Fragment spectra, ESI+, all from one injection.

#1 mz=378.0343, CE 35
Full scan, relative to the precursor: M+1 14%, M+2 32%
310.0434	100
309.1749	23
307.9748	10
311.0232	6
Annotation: Likely inorganic or metal-containing ion. This scan alone may not settle the call. It comes off at 162 s.

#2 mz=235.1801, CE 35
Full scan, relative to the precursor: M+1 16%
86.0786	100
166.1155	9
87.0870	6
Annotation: Best ion formula, uncertain: C14H23N2O+. Much of the strong signal is not assigned to this ion. It comes off at 179 s.

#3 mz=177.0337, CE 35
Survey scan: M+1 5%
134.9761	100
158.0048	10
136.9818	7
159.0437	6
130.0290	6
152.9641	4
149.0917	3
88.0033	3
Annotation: Likely inorganic or metal-containing ion. This scan alone may not settle the call. It comes off at 194 s.

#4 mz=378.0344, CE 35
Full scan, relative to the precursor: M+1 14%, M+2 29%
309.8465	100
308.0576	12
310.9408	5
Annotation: Likely inorganic or metal-containing ion. This scan alone may not settle the call. It comes off at 198 s.

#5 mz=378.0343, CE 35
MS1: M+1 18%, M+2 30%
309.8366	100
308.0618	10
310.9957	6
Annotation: Likely inorganic or metal-containing ion. This scan alone may not settle the call. It comes off at 203 s.

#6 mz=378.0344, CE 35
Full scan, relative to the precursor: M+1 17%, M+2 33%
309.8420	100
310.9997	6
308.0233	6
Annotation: Likely inorganic or metal-containing ion. This scan alone may not settle the call. It comes off at 205 s.

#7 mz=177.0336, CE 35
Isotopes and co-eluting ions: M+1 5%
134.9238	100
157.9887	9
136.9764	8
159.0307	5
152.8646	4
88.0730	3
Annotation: Likely inorganic or metal-containing ion. This scan alone may not settle the call. It comes off at 223 s.

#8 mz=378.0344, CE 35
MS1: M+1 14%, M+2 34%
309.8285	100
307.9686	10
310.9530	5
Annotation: Likely inorganic or metal-containing ion. This scan alone may not settle the call. It comes off at 225 s.

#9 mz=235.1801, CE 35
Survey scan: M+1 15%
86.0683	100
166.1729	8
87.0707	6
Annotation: Best ion formula, uncertain: C14H23N2O+. Much of the strong signal is not assigned to this ion. It comes off at 225 s.

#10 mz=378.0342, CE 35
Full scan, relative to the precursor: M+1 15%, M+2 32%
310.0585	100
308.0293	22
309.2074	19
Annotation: Likely inorganic or metal-containing ion. This scan alone may not settle the call. It comes off at 230 s.

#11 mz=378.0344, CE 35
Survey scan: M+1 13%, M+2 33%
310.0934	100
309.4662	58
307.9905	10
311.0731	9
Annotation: Likely inorganic or metal-containing ion. This scan alone may not settle the call. It comes off at 246 s.

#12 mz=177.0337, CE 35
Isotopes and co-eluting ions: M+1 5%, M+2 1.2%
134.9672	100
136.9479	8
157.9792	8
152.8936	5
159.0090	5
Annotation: Likely inorganic or metal-containing ion. It comes off at 250 s.

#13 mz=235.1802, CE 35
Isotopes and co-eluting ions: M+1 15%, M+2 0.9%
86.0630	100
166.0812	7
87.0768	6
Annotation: Best ion formula, uncertain: C14H23N2O+. Much of the strong signal is not assigned to this ion. It comes off at 252 s.

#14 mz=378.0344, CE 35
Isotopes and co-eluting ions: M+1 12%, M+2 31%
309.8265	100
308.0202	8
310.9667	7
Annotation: Likely inorganic or metal-containing ion. This scan alone may not settle the call. It comes off at 255 s.

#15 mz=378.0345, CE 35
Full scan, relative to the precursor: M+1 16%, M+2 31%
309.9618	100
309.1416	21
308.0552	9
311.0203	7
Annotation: Likely inorganic or metal-containing ion. This scan alone may not settle the call. It comes off at 257 s.

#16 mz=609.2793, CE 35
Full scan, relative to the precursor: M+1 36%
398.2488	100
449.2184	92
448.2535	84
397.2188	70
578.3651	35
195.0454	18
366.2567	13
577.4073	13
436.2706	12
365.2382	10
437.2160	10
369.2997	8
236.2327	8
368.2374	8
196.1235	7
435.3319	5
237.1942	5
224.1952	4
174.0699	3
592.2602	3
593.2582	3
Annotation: Tentatively Reserpine, COC(=O)C1C2CC3c4[nH]c5cc(OC)ccc5c4CCN3CC2CC(OC(=O)c2cc(OC)c(OC)c(OC)c2)C1OC (C33H40N2O9, [M+H]+). This scan alone may not settle the call. It comes off at 277 s.
Peak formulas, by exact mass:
  195.0454 = C13H7O2+
  237.1942 = C14H25N2O+
  368.2374 = C27H30N+
  398.2488 = C28H32NO+
  437.2160 = C23H33O8+
Candidates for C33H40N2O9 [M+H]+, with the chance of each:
  Reserpine, COC(=O)C1C2CC3c4[nH]c5cc(OC)ccc5c4CCN3CC2CC(OC(=O)c2cc(OC)c(OC)c(OC)c2)C1OC, p=0.52
  Methoserpidine, COC(=O)C1C2CC3c4[nH]c5ccc(OC)cc5c4CCN3CC2CC(OC(=O)c2cc(OC)c(OC)c(OC)c2)C1OC, p=0.07
  something else, p=0.41

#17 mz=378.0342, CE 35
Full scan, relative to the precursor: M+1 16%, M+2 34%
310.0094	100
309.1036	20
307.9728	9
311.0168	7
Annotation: Likely inorganic or metal-containing ion. This scan alone may not settle the call. It comes off at 278 s.

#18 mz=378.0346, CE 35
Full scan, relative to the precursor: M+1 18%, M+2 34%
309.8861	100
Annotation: Likely inorganic or metal-containing ion. This scan alone may not settle the call. It comes off at 281 s.

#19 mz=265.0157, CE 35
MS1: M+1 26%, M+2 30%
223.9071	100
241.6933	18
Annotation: Likely inorganic or metal-containing ion. This scan alone may not settle the call. It comes off at 282 s.

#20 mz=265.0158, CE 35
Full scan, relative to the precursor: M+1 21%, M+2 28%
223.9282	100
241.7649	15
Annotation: Likely inorganic or metal-containing ion. This scan alone may not settle the call. It comes off at 284 s.

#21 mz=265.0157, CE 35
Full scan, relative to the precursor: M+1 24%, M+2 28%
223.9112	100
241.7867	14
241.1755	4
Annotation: Likely inorganic or metal-containing ion. This scan alone may not settle the call. It comes off at 285 s.

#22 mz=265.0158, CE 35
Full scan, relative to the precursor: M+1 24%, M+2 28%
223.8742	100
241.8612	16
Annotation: Likely inorganic or metal-containing ion. This scan alone may not settle the call. It comes off at 287 s.

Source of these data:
Listed for the study as a whole: Jatropha curcas, blank sample
Acquired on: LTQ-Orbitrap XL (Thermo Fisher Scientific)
This injection: isolate: KDRI2022_SE15_JC0001; tissue: fruit; organism: Jatropha curcas
Dataset: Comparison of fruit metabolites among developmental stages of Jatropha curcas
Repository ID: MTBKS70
